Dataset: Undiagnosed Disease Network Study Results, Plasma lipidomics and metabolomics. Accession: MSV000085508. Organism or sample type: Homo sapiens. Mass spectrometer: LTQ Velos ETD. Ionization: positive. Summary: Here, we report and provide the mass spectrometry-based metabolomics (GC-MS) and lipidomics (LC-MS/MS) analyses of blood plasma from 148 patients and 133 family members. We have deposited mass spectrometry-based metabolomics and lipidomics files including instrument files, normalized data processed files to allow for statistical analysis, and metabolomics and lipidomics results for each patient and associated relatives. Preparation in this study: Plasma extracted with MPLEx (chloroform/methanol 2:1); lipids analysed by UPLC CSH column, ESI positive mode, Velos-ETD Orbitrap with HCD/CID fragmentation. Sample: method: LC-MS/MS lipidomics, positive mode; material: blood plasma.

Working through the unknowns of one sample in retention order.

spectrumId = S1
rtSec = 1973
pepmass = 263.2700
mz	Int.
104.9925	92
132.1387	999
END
Ion formula probably C14H35N2O2+. Confidence 0.74.
Peak formulas, by exact mass: 132.1387 C7H18NO+

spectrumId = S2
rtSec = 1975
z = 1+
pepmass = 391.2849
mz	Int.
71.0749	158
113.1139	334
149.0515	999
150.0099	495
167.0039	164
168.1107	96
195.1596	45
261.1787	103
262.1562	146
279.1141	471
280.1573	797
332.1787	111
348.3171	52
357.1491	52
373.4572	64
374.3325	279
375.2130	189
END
Ion formula probably C24H39O4+. This scan alone may not settle the call. Much of the strong signal is not assigned to this ion.

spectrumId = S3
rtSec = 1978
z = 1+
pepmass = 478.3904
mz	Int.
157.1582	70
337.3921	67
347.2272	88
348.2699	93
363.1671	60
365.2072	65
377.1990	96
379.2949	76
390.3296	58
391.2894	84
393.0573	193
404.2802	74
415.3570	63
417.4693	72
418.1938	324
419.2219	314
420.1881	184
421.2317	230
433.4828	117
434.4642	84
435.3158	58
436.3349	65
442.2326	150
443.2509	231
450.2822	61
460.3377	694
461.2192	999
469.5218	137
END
Ion formula probably C29H52NO4+. This scan alone may not settle the call.

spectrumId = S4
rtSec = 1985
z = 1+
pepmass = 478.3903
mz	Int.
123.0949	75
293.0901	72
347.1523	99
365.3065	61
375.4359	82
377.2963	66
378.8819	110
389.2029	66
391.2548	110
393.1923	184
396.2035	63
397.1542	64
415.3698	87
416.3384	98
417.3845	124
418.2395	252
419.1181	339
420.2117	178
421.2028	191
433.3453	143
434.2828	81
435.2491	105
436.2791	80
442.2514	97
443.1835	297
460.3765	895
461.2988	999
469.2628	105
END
Ion formula probably C29H52NO4+. This scan alone may not settle the call.

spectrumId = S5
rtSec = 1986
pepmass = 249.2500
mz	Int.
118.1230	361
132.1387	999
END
No confident match or formula.

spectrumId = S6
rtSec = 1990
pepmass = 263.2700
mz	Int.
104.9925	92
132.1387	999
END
Ion formula probably C14H35N2O2+. Confidence 0.74.
Peak formulas, by exact mass: 132.1387 C7H18NO+

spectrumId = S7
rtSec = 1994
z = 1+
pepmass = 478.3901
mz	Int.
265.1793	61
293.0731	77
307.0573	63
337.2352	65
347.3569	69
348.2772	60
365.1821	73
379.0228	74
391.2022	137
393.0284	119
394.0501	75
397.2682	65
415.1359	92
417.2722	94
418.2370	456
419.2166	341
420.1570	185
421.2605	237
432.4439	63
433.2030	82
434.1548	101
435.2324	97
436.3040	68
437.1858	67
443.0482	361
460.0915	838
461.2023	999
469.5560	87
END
Ion formula probably C29H52NO4+. This scan alone may not settle the call.

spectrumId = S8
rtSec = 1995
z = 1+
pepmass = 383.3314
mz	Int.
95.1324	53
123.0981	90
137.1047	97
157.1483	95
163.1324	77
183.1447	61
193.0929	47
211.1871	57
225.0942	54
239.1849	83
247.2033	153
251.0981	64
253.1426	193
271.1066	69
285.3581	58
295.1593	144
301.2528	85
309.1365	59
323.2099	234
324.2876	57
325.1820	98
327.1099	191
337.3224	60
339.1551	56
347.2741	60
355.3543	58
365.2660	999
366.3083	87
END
Ion formula probably C27H43O+. This scan alone may not settle the call.

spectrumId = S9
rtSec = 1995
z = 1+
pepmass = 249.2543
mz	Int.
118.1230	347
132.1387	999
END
By mass alone: 132.1387 C7H18NO+, 118.1230 C6H16NO+.

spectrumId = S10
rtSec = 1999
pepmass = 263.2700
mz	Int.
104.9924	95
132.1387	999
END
Ion formula probably C14H35N2O2+. Confidence 0.74.
Peak formulas, by exact mass: 132.1387 C7H18NO+

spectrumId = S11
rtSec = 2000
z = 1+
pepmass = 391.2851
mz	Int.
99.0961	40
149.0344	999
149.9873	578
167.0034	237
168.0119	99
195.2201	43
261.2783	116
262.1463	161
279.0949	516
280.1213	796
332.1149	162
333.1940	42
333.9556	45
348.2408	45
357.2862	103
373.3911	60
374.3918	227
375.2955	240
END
The ion is C24H39O4+. This scan alone may not settle the call. Much of the strong signal is not assigned to this ion.

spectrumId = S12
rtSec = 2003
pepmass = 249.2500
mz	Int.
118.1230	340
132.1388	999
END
Unknown.

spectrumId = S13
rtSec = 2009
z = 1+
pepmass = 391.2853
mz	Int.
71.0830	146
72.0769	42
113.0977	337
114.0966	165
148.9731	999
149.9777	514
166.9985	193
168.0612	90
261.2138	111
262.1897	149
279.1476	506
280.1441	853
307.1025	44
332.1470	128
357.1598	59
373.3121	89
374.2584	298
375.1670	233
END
Ion formula probably C24H39O4+. This scan alone may not settle the call. Much of the strong signal is not assigned to this ion.

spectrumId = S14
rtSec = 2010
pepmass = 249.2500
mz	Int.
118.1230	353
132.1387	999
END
Not annotated.

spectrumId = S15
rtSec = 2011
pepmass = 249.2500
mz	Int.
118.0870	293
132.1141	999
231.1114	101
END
No confident match or formula.
